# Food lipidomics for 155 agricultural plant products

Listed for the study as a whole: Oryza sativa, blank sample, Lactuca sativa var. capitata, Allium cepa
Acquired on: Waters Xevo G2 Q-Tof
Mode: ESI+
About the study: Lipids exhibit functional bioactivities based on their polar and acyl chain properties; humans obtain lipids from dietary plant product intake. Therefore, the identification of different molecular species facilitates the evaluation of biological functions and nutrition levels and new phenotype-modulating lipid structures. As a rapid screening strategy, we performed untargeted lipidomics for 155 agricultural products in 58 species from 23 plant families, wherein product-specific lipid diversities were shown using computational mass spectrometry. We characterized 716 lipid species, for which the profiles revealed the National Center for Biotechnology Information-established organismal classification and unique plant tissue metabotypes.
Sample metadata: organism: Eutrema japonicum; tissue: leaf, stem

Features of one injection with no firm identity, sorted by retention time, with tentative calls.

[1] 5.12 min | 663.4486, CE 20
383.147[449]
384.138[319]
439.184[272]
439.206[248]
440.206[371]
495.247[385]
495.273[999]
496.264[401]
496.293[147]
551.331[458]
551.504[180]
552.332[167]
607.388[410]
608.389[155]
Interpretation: Ion formula C42H64O4P+; adduct and structure open. A better scan would help confirm this. Some main peaks are unassigned, so the spectrum may be mixed.

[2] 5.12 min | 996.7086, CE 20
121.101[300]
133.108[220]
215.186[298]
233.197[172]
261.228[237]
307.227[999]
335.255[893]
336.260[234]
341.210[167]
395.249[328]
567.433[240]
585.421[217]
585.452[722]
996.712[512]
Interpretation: Not annotated.

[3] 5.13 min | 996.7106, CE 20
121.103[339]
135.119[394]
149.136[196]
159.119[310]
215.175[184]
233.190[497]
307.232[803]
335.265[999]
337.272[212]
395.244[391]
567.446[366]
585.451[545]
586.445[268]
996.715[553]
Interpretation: No confident match or formula.

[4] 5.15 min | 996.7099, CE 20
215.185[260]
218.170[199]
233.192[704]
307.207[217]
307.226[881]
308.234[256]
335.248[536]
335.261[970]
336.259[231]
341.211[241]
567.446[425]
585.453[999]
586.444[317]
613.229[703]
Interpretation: Unassigned.

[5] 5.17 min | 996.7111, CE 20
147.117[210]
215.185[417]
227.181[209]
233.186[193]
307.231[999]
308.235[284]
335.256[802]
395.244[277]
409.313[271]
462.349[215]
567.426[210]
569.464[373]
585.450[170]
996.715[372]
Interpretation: Small ions: 147.117 C11H15+.

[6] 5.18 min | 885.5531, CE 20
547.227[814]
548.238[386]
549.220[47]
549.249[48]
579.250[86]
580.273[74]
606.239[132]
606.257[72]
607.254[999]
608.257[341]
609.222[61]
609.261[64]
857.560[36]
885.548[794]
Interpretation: C55H73N4O6+; most likely C55H72N4O6 as [M+H]+. No structure assigned. Likely class: Tetrapyrroles and derivatives.
Peak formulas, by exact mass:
  m/z 547.227 C34H31N2O5+
  m/z 548.238 C35H34NO5+
  m/z 549.249 C33H33N4O4+
  m/z 579.250 C35H35N2O6+
  m/z 580.273 C36H38NO6+
  m/z 606.257 C36H36N3O6+
  m/z 607.254 C35H35N4O6+
  m/z 885.548 C55H73N4O6+ (precursor)
Chance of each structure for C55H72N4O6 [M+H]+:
  30% C=CC1=C(C)C2=NC1=CC1=NC(=C(CC)C1=CO)C=c1[nH]c3c(c1C)C(=O)C(C(=O)OC)C=3C1=NC(=C2)C(C)C1CCC(=O)OCC=C(C)CCCC(C)CCCC(C)CCCC(C)C
  7% C=CC1=C(C)C2=NC1=CC1=NC(=CC3=NC4=C(C5=NC(=C2)C(C)C5CCC(=O)OCC=C(C)CCCC(C)CCCC(C)CCCC(C)C)C(O)(C(=O)OC)C(=O)C4=C3C)C(CC)=C1C
  4% C=CC1=C2C=C3N=C(C=c4[nH]c5c(c4C)C(=O)C(C(=O)OC)C=5C4=NC(=CC(=N2)C1=CO)C(C)C4CCC(=O)OCC=C(C)CCCC(C)CCCC(C)CCCC(C)C)C(CC)=C3C
  59% something else

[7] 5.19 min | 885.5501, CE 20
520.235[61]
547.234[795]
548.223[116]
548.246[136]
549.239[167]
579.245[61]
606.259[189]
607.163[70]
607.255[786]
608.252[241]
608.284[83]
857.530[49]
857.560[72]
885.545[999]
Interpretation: C55H73N4O6+; most likely C55H72N4O6 as [M+H]+. No structure assigned. Likely class: Tetrapyrroles and derivatives.
Peak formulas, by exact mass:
  m/z 547.234 C33H31N4O4+
  m/z 548.223 C33H30N3O5+
  m/z 548.246 C35H34NO5+
  m/z 549.239 C34H33N2O5+
  m/z 579.245 C35H35N2O6+
  m/z 606.259 C36H36N3O6+
  m/z 607.255 C35H35N4O6+
  m/z 857.560 C54H73N4O5+ loss of CO
  m/z 885.545 C55H73N4O6+ (precursor)
Chance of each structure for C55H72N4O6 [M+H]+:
  30% C=CC1=C(C)C2=NC1=CC1=NC(=C(CC)C1=CO)C=c1[nH]c3c(c1C)C(=O)C(C(=O)OC)C=3C1=NC(=C2)C(C)C1CCC(=O)OCC=C(C)CCCC(C)CCCC(C)CCCC(C)C
  7% C=CC1=C(C)C2=NC1=CC1=NC(=CC3=NC4=C(C5=NC(=C2)C(C)C5CCC(=O)OCC=C(C)CCCC(C)CCCC(C)CCCC(C)C)C(O)(C(=O)OC)C(=O)C4=C3C)C(CC)=C1C
  4% C=CC1=C2C=C3N=C(C=c4[nH]c5c(c4C)C(=O)C(C(=O)OC)C=5C4=NC(=CC(=N2)C1=CO)C(C)C4CCC(=O)OCC=C(C)CCCC(C)CCCC(C)CCCC(C)C)C(CC)=C3C
  59% something else

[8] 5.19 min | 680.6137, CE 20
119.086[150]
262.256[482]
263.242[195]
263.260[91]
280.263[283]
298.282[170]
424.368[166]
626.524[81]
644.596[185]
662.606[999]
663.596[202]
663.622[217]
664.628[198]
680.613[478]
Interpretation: C42H82NO5+; most likely C42H81NO5 as [M+H]+. No structure assigned. A better scan would help confirm this.
Peak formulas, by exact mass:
  m/z 119.086 C9H11+
  m/z 280.263 C18H34NO+
  m/z 644.596 C42H78NO3+ loss of 2 H2O
  m/z 662.606 C42H80NO4+ loss of H2O
  m/z 663.596 C42H79O5+ loss of NH3
  m/z 680.613 C42H82NO5+ (precursor)
